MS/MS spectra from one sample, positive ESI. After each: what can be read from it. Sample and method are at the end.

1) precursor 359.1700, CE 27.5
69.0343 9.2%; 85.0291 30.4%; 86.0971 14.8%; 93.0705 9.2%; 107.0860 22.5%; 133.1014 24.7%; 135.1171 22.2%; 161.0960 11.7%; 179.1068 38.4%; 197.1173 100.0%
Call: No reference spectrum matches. Formula: undetermined. Losses from the precursor: C6H10O5 to 197.1173, C6H12O6 to 179.1068. Low-mass fragments fit 161.0960 C11H13O+, 135.1171 C10H15+, 133.1014 C10H13+, 107.0860 C8H11+, 93.0705 C7H9+.

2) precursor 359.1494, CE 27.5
69.0707 35.9% [C5H9+]; 107.0497 100.0% [C7H7O+]; 125.0237 5.6% [C6H5O3+]; 151.0755 7.5% [C9H11O2+]; 153.0550 6.0% [C8H9O3+]; 167.0343 19.6% [C8H7O4+]; 193.0863 8.6% [C11H13O3+]; 235.0968 10.7% [C13H15O4+]; 273.0760 31.1% [C15H13O5+ (C5H10O lost)]; 341.1389 10.2% [C20H21O5+ (H2O lost)]
Call: Ion C20H23O6+, likely [M+H]+ of C20H22O6; structure open. (p = 0.86).

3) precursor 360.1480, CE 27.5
86.0066 59.2% [C3H4NS+]; 93.0706 57.8% [C7H9+]; 122.0274 100.0% [C3H8NO2S+]; 132.0116 82.9% [C4H6NO2S+]; 133.1014 89.6% [C10H13+]; 179.1069 75.8% [C11H15O2+]; 221.1174 72.0% [C13H17O3+]; 239.1282 57.7% [C13H19O4+]; 343.1219 64.5% [C16H23O6S+ (NH3 lost)]; 360.1485 91.2% [C16H26NO6S+ (precursor)]
Call: Ion C16H26NO6S+, likely [M+H]+ of C16H25NO6S; structure open. (p = 0.73).

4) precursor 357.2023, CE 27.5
60.0453 18.1% [C2H6NO+]; 70.0296 18.6% [C3H4NO+]; 81.0706 15.0% [C6H9+]; 88.0400 16.1% [C3H6NO2+]; 102.0555 100.0% [C4H8NO2+]; 137.0597 11.7% [C8H9O2+]; 147.0765 24.3% [C5H11N2O3+]; 147.1167 13.4% [C11H15+]; 165.0185 46.5% [C8H5O4+]; 294.1702 13.5% [C16H24NO4+ (CH5NO2 lost)]
Call: Ion C17H29N2O6+, likely [M+H]+ of C17H28N2O6; structure open. Likely class: Carboxylic acids and derivatives. (p = 0.85).

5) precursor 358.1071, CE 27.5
151.0326 4.8% [C7H7N2S+]; 153.0659 23.1% [C7H9N2O2+]; 165.0661 11.1% [C8H9N2O2+]; 196.0971 8.0% [C10H14NO3+]; 197.0381 37.6% [C8H9N2O2S+]; 225.0694 12.4% [C10H13N2O2S+]; 241.0646 9.2% [C10H13N2O3S+]; 269.0591 14.8% [C11H13N2O4S+ (C3H7NO2 lost)]; 340.0963 46.6% [C14H18N3O5S+ (H2O lost)]; 358.1071 100.0% [C14H20N3O6S+ (precursor)]
Call: Ion C14H20N3O6S+, likely [M+H]+ of C14H19N3O6S; structure open. (p = 0.77).

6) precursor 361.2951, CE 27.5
67.0551 91.5% [C5H7+]; 69.0707 54.6% [C5H9+]; 79.0550 84.9% [C6H7+]; 81.0707 77.4% [C6H9+]; 93.0705 91.6% [C7H9+]; 95.0862 82.1% [C7H11+]; 107.0860 64.5% [C8H11+]; 121.1014 91.1% [C9H13+]; 247.2423 100.0% [C18H31+]; 265.2533 58.1% [C18H33O+ (C2H8O4 lost)]
Call: Ion formula probably C20H41O5+. (p = 0.83).

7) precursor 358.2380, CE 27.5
67.0551 25.2% [C5H7+]; 70.0660 34.1% [C4H8N+]; 79.0550 15.1% [C6H7+]; 81.0706 14.5% [C6H9+]; 93.0705 20.5% [C7H9+]; 95.0498 16.4% [C6H7O+]; 95.0862 15.0% [C7H11+]; 154.0865 18.1% [C8H12NO2+]; 335.1013 14.2%; 358.2379 100.0% [C22H32NO3+ (precursor)]
Call: Ion formula probably C22H32NO3+. (p = 0.86).

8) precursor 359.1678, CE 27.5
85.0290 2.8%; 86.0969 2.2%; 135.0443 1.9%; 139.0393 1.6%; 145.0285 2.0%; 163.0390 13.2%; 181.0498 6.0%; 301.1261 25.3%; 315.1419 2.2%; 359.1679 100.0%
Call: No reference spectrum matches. Formula candidates: C21H27O3S+ (score 0.31, explains 61%); C15H28NaO8+ (score 0.19, explains 69%). Low-mass fragments fit 139.0393 C7H7O3+, 86.0969 C5H12N+, 85.0290 C4H5O2+.

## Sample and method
Organism listed for the study: Rhynchosia volubilis
Instrument: Q Exactive
Study: Reference metabolome of Rhynchosia volubilis, several tissues, redundant spectra removed
